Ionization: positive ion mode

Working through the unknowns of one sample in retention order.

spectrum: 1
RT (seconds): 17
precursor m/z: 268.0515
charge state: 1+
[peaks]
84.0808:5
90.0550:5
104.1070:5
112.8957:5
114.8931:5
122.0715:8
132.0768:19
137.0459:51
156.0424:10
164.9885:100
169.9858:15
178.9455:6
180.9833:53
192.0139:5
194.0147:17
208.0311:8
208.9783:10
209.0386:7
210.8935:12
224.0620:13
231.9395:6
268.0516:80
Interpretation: Likely Ergothioneine, C[N+](C)(C)C(Cc1cnc([S-])[nH]1)C(=O)O (C9H15N3O2S, [M+K]+). Class: Carboxylic acids and derivatives. Another ion of the same compound would help confirm this.
Fragment ions: m/z 84.0808 C5H10N+ (C4H5KN2O2S lost); m/z 90.0550 C3H8NO2+ (C6H7KN2S lost); m/z 104.1070 C5H14NO+ choline; m/z 122.0715 C6H8N3+ (C3H7KO2S lost); m/z 132.0768 C4H10N3O2+ (C5H5KS lost); m/z 156.0424 C5H11KNO2+ from *C(C(=O)O)[N+](C)(C)C; m/z 164.9885 C5H6KN2S+ (C4H9NO2 lost); m/z 180.9833 C5H6KN2OS+ (C4H9NO lost); m/z 194.0147 C6H9KN3S+ (C3H6O2 lost); m/z 208.0311 C7H11KN3S+ (C2H4O2 lost); m/z 208.9783 C6H6KN2O2S+ from *C(Cc1cnc([S-])[nH]1)C(=O)O; m/z 224.0620 C8H15KN3S+ (CO2 lost); m/z 268.0516 C9H15KN3O2S+ precursor

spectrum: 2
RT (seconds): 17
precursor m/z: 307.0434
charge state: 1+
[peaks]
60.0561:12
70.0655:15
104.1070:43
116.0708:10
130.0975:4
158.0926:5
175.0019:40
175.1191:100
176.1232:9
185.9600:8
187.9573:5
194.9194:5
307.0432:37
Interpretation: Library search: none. Formula: undetermined. Losses from the precursor: C5H8O4 to 175.0019. Fragments with one fitting formula: 158.0926 C6H12N3O2+, 116.0708 C5H10NO2+, 104.1070 C5H14NO+, 70.0655 C4H8N+. Commonly read as 104.1070 (choline), though other structures fit.

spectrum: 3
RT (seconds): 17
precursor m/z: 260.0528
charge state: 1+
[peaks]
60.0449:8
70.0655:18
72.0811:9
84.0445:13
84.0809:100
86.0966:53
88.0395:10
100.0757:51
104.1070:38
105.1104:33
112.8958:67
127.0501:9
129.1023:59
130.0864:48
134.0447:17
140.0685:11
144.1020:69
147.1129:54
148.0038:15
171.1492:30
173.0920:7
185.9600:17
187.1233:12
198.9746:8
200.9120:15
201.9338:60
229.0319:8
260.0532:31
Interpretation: Ion formula probably C6H15NO8P+. This spectrum alone may not be enough to confirm it. Some main peaks are unassigned, so the spectrum may be mixed.

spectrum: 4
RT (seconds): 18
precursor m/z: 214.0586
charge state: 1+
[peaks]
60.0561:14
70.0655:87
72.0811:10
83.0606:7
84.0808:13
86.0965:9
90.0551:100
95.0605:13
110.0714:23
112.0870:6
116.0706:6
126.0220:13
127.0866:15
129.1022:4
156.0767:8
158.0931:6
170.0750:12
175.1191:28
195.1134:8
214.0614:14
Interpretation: Ion formula probably C6H13KN3O3+. This scan alone may not settle the call.
Fragment ions: m/z 70.0655 C4H8N+ (C2H5KN2O3 lost); m/z 72.0811 C4H10N+ (C2H3KN2O3 lost); m/z 83.0606 C4H7N2+ (C2H6KNO3 lost); m/z 84.0808 C5H10N+ (CH3KN2O3 lost); m/z 86.0965 C5H12N+ (CHKN2O3 lost); m/z 90.0551 C3H8NO2+ (C3H5KN2O lost); m/z 95.0605 C5H7N2+ (CH6KNO3 lost); m/z 110.0714 C5H8N3+ (CH5KO3 lost); m/z 112.0870 C5H10N3+ (CH3KO3 lost); m/z 116.0706 C5H10NO2+ (CH3KN2O lost); m/z 127.0866 C6H11N2O+ (H2KNO2 lost); m/z 129.1022 C6H13N2O+ (KNO2 lost); m/z 156.0767 C6H10N3O2+ (H3KO lost); m/z 158.0931 C6H12N3O2+ (HKO lost); m/z 214.0614 C6H13KN3O3+ precursor
Candidates for C6H13N3O3 [M+K]+, with the chance of each: Citrulline, NC(=O)NCCCC(N)C(=O)O (18%); other (82%)

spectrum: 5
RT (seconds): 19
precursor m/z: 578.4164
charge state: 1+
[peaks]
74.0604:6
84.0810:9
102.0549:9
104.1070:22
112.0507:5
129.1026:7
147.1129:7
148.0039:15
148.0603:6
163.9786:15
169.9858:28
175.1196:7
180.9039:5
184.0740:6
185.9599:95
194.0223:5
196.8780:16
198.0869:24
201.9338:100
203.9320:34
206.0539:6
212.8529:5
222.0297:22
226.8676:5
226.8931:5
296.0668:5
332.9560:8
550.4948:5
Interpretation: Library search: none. Formula: undetermined. Fragments with one fitting formula: 147.1129 C6H15N2O2+, 129.1026 C6H13N2O+, 112.0507 C4H6N3O+, 104.1070 C5H14NO+, 102.0549 C4H8NO2+, 84.0810 C5H10N+, 74.0604 C3H8NO+. Commonly read as 104.1070 (choline), though other structures fit.

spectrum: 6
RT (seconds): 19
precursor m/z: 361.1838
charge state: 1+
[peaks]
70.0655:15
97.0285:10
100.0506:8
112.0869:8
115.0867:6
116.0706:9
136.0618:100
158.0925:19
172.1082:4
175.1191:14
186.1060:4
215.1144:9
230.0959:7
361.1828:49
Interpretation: Ion formula probably C13H25N6O6+.
Fragment ions: m/z 70.0655 C4H8N+; m/z 97.0285 C5H5O2+; m/z 100.0506 C3H6N3O+; m/z 112.0869 C5H10N3+; m/z 115.0867 C5H11N2O+; m/z 116.0706 C5H10NO2+; m/z 136.0618 C5H6N5+; m/z 158.0925 C6H12N3O2+; m/z 172.1082 C7H14N3O2+ (C6H11N3O4 lost); m/z 175.1191 C6H15N4O2+ (C7H10N2O4 lost); m/z 215.1144 C8H15N4O3+ (C5H10N2O3 lost); m/z 361.1828 C13H25N6O6+ precursor

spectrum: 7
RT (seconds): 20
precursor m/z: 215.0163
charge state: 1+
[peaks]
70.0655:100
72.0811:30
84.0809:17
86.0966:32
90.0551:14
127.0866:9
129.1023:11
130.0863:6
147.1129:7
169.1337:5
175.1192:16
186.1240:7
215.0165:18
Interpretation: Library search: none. Formula: undetermined.

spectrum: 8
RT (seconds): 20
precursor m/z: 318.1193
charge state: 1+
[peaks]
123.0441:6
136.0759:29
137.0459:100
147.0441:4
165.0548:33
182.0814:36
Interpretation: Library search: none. Candidate ion formulas, none certain: C14H16N5O4+ (90% of fragment height); C14H24NO3S2+ (88% of fragment height). If right, neutral C14H15N5O4, [M+H]+. Assuming C14H16N5O4+: fragment formulas: 182.0814 C9H12NO3+, 165.0548 C9H9O3+, 147.0441 C9H7O2+, 137.0459 C5H5N4O+, 136.0759 C8H10NO+, 123.0441 C7H7O2+.

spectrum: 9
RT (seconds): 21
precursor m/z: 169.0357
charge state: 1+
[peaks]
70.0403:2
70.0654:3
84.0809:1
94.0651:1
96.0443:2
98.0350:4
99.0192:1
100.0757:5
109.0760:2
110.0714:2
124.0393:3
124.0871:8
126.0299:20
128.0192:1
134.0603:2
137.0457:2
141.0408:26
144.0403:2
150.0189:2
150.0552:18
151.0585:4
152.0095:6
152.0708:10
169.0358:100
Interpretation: [M+H]+ of C5H4N4O3; best candidate, uncertain: Uric acid, O=c1[nH]c(=O)c2[nH]c(O)nc2[nH]1. Class: Imidazopyrimidines.
Fragment ions: m/z 98.0350 C3H4N3O+ (C2HNO2 lost); m/z 99.0192 C3H3N2O2+ (C2H2N2O lost); m/z 126.0299 C4H4N3O2+ (HNCO lost); m/z 141.0408 C4H5N4O2+ (CO lost); m/z 169.0358 C5H5N4O3+ precursor
Candidates for C5H4N4O3 [M+H]+, with the chance of each: Uric acid, O=c1[nH]c(=O)c2[nH]c(O)nc2[nH]1 (60%); 2,4-dihydro-1H-pyrazolo[4,3-d]pyrimidine-3,5,7-trione, O=c1[nH]c(=O)c2[nH][nH]c(=O)c2[nH]1 (12%); 3-hydroxy-7,9-dihydropurine-2,8-dione, O=c1[nH]c2cnc(=O)n(O)c2[nH]1 (4%); (2,4,6-trioxo-1,3-diazinan-5-yl)cyanamide, N#CNC1C(=O)NC(=O)NC1=O (3%); other (21%)

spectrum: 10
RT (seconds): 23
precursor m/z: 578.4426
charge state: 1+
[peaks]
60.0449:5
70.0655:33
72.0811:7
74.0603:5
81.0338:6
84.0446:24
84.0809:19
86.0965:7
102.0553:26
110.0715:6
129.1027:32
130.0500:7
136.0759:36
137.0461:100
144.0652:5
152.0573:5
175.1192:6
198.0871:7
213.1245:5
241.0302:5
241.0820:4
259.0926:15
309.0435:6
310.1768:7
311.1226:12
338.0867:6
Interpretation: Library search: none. Formula: undetermined. Fragments with one fitting formula: 137.0461 C5H5N4O+, 136.0759 C8H10NO+, 130.0500 C5H8NO3+, 129.1027 C6H13N2O+, 110.0715 C5H8N3+, 102.0553 C4H8NO2+, 86.0965 C5H12N+, 84.0809 C5H10N+, 84.0446 C4H6NO+, 81.0338 C5H5O+, 74.0603 C3H8NO+, 72.0811 C4H10N+, 70.0655 C4H8N+. Commonly read as 136.0759 (tyrosine immonium), 84.0809 (lysine or pipecolate immonium), 84.0446 (glutamate or glutamine fragment), though other structures fit.

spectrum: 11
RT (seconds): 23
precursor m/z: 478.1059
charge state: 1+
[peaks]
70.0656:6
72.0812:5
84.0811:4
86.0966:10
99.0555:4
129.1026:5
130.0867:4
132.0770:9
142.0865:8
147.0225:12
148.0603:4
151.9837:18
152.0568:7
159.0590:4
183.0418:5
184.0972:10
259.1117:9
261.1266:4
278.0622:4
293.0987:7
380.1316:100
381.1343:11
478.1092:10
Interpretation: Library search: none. Formula: undetermined. Fragments with one fitting formula: 142.0865 C7H12NO2+, 129.1026 C6H13N2O+, 86.0966 C5H12N+, 72.0812 C4H10N+, 70.0656 C4H8N+.

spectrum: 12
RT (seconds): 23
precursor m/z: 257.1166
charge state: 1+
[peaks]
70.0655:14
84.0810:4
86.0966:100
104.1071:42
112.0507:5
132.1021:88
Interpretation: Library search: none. Candidate ion formulas, none certain: C10H18N4O2P+ (81% of fragment height); C8H21N2O5S+ (74% of fragment height). Fragments with one fitting formula: 132.1021 C6H14NO2+, 104.1071 C5H14NO+, 86.0966 C5H12N+, 70.0655 C4H8N+. Commonly read as 104.1071 (choline), though other structures fit.

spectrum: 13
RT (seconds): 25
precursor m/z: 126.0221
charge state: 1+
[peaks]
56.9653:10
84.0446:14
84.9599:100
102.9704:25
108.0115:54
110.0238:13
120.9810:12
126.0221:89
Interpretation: C2H7NO3S, seen as [M+H]+; assigned to Taurine, NCCS(=O)(=O)O. Some main peaks are unassigned, so the spectrum may be mixed.

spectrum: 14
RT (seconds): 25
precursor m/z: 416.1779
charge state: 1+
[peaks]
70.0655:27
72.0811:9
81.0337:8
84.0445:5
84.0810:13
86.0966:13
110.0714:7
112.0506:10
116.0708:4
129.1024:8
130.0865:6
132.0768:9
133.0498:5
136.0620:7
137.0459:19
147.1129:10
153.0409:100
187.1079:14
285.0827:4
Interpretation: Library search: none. Candidate ion formulas, none certain: C16H26N5O8+ (100% of fragment height). Fragments with one fitting formula: 147.1129 C6H15N2O2+, 137.0459 C5H5N4O+, 136.0620 C5H6N5+, 133.0498 C5H9O4+, 130.0865 C6H12NO2+, 129.1024 C6H13N2O+, 112.0506 C4H6N3O+, 110.0714 C5H8N3+, 86.0966 C5H12N+, 84.0810 C5H10N+, 84.0445 C4H6NO+, 81.0337 C5H5O+, 72.0811 C4H10N+, 70.0655 C4H8N+. Commonly read as 70.0655 (proline immonium), though other structures fit.

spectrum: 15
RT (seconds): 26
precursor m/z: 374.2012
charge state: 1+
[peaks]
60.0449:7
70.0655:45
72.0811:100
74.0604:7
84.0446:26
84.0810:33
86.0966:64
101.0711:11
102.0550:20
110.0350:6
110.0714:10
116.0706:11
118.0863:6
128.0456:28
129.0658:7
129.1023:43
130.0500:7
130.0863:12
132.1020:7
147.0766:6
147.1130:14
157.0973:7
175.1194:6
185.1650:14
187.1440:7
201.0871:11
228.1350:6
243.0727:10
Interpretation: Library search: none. Formula: undetermined. Fragments with one fitting formula: 157.0973 C7H13N2O2+, 147.1130 C6H15N2O2+, 147.0766 C5H11N2O3+, 132.1020 C6H14NO2+, 130.0863 C6H12NO2+, 130.0500 C5H8NO3+, 129.1023 C6H13N2O+, 129.0658 C5H9N2O2+, 118.0863 C5H12NO2+, 116.0706 C5H10NO2+, 110.0714 C5H8N3+, 110.0350 C4H4N3O+, 102.0550 C4H8NO2+, 101.0711 C4H9N2O+, 86.0966 C5H12N+, 84.0810 C5H10N+, 84.0446 C4H6NO+, 74.0604 C3H8NO+, 72.0811 C4H10N+, 70.0655 C4H8N+, 60.0449 C2H6NO+. Commonly read as 86.0966 (leucine or isoleucine immonium), 84.0810 (lysine or pipecolate immonium), 84.0446 (glutamate or glutamine fragment), though other structures fit.

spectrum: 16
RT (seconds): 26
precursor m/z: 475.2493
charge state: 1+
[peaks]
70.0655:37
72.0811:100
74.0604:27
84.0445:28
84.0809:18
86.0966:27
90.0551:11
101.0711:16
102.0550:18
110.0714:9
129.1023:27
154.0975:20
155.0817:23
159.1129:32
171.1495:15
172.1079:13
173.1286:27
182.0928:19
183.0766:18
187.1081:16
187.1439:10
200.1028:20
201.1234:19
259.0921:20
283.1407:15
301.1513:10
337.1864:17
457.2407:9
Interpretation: Ion formula probably C19H35N6O8+. This scan alone may not settle the call.
Fragment ions: m/z 70.0655 C4H8N+; m/z 72.0811 C4H10N+; m/z 74.0604 C3H8NO+; m/z 84.0445 C4H6NO+; m/z 84.0809 C5H10N+; m/z 86.0966 C5H12N+; m/z 90.0551 C3H8NO2+; m/z 101.0711 C4H9N2O+; m/z 102.0550 C4H8NO2+; m/z 110.0714 C5H8N3+; m/z 129.1023 C6H13N2O+; m/z 154.0975 C7H12N3O+; m/z 155.0817 C7H11N2O2+; m/z 159.1129 C7H15N2O2+; m/z 171.1495 C9H19N2O+; m/z 172.1079 C7H14N3O2+; m/z 173.1286 C8H17N2O2+; m/z 182.0928 C8H12N3O2+; m/z 183.0766 C8H11N2O3+; m/z 187.1081 C8H15N2O3+; m/z 187.1439 C9H19N2O2+; m/z 200.1028 C8H14N3O3+; m/z 201.1234 C9H17N2O3+; m/z 259.0921 C10H15N2O6+; m/z 283.1407 C12H19N4O4+ (C7H16N2O4 lost); m/z 301.1513 C12H21N4O5+ (C7H14N2O3 lost); m/z 457.2407 C19H33N6O7+ (H2O lost)
Candidates for C19H34N6O8 [M+H]+, with the chance of each: CC(NC(=O)C(N)CCC(N)=O)C(=O)NC(C(=O)NC(C(=O)NCC(=O)O)C(C)C)C(C)O (30%); other (70%)

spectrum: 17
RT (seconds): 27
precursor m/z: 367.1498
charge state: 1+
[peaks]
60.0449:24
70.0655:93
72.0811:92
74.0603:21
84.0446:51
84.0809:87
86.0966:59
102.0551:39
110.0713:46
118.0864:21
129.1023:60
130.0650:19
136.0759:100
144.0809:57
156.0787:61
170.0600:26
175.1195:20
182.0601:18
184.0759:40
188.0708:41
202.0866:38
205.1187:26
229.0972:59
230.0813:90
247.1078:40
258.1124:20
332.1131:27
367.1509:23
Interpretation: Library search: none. Candidate ion formulas, none certain: C17H23N2O7+ (95% of fragment height). Assuming C17H23N2O7+: peaks explained: 332.1131 C17H18NO6+, 258.1124 C15H16NO3+, 247.1078 C13H15N2O3+, 230.0813 C13H12NO3+, 229.0972 C13H13N2O2+, 205.1187 C8H17N2O4+, 202.0866 C12H12NO2+, 188.0708 C11H10NO2+, 184.0759 C12H10NO+, 182.0601 C12H8NO+, 170.0600 C11H8NO+, 144.0809 C10H10N+, 136.0759 C8H10NO+, 130.0650 C9H8N+, 129.1023 C6H13N2O+, 118.0864 C5H12NO2+, 102.0551 C4H8NO2+, 86.0966 C5H12N+, 84.0809 C5H10N+, 84.0446 C4H6NO+, 74.0603 C3H8NO+, 72.0811 C4H10N+, 70.0655 C4H8N+, 60.0449 C2H6NO+. Losses from the precursor: H2O + NH3 to 332.1131.

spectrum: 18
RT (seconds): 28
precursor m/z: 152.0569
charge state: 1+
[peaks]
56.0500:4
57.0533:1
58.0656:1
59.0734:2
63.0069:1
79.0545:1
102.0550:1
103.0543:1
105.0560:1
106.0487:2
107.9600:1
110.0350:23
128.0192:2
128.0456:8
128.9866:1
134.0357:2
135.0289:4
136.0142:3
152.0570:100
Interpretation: The ion is C5H6N5O+. This scan alone may not settle the call.
Fragment ions: m/z 56.0500 C3H6N+ (C2N4O lost); m/z 110.0350 C4H4N3O+ (CH2N2 lost); m/z 152.0570 C5H6N5O+ precursor

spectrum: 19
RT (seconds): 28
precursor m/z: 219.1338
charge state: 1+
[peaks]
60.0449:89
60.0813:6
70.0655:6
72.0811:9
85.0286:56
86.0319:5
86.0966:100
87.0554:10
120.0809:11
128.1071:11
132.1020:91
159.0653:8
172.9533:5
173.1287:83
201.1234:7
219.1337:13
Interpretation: C9H19N2O4+; most likely C9H18N2O4 as [M+H]+. No structure assigned. Class: Carboxylic acids and derivatives.
Fragment ions: m/z 60.0449 C2H6NO+ (C7H13NO3 lost); m/z 60.0813 C3H10N+ (C6H9NO4 lost); m/z 70.0655 C4H8N+ (C5H11NO4 lost); m/z 72.0811 C4H10N+ (C5H9NO4 lost); m/z 85.0286 C4H5O2+ (C5H14N2O2 lost); m/z 86.0966 C5H12N+ (C4H7NO4 lost); m/z 87.0554 C3H7N2O+ (C6H12O3 lost); m/z 120.0809 C8H10N+ (CH9NO4 lost); m/z 128.1071 C7H14NO+ (C2H5NO3 lost); m/z 132.1020 C6H14NO2+ (C3H5NO2 lost); m/z 159.0653 C7H11O4+ (C2H8N2 lost); m/z 173.1287 C8H17N2O2+ (CH2O2 lost); m/z 201.1234 C9H17N2O3+ (H2O lost); m/z 219.1337 C9H19N2O4+ precursor
Candidates for C9H18N2O4 [M+H]+, with the chance of each: Serylleucine, CC(C)CC(NC(=O)C(N)CO)C(=O)O (30%); Ser-Ile, CCC(C)C(NC(=O)C(N)CO)C(=O)O (13%); other (57%)
